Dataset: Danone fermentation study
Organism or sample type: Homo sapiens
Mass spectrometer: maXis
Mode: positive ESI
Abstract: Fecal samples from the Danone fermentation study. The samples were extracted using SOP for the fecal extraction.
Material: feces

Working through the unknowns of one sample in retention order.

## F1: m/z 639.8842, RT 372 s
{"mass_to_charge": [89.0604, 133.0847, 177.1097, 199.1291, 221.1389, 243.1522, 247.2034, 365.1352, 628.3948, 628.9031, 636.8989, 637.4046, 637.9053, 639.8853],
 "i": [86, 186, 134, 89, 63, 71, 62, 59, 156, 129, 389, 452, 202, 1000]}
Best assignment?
Formula: undetermined. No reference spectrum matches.

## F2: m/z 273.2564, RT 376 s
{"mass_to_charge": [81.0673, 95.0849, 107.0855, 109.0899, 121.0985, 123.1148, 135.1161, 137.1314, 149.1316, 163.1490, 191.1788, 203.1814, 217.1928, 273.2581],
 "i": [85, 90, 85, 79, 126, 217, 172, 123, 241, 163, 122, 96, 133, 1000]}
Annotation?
Possibly a dimer of the ion at 137.1314. Losses from the precursor: C4H8 to 217.1928. By mass alone: 149.1316 C11H17+, 137.1314 C10H17+, 135.1161 C10H15+, 107.0855 C8H11+, 95.0849 C7H11+. Formula: undetermined. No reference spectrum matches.

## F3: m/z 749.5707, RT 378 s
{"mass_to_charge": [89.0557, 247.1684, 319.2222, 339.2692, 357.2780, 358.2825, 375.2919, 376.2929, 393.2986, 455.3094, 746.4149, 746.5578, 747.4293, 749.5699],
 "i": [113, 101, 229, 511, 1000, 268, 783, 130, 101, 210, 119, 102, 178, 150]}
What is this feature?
Ion formula C48H77O6+; adduct and structure open.

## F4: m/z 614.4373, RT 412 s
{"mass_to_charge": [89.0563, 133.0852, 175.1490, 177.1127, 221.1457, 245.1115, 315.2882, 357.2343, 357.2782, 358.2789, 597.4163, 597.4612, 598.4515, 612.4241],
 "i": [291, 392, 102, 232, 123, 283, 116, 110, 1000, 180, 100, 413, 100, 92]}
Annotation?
By mass alone: 133.0852 C6H13O3+. Possible markers: 133.0852 (polyethylene glycol unit). Formula: undetermined. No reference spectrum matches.

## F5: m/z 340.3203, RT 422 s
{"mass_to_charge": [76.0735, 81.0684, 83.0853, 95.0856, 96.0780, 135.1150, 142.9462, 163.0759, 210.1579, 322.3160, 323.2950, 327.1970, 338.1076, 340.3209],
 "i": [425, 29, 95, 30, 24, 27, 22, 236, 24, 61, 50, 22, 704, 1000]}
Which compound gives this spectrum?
Ion formula C21H42NO2+; adduct and structure open.

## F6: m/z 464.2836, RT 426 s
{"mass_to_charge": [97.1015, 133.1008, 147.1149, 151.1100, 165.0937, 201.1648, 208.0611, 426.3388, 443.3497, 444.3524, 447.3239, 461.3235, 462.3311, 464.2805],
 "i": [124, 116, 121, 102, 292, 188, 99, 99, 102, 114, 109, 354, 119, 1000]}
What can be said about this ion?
By mass alone: 133.1008 C10H13+. Formula: undetermined. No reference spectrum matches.

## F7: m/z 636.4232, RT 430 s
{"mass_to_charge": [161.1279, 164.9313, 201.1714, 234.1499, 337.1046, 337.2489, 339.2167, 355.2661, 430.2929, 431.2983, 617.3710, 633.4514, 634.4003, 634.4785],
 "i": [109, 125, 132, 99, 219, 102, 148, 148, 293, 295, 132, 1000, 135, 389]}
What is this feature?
By mass alone: 161.1279 C7H17N2O2+. Formula: undetermined. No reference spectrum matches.

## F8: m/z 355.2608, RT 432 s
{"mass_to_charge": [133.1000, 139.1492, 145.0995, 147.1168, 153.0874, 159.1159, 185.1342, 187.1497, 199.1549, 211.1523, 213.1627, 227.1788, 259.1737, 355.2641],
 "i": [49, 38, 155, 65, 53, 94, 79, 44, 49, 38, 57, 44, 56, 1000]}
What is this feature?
By mass alone: 159.1159 C12H15+, 133.1000 C10H13+. Formula: undetermined. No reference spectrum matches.
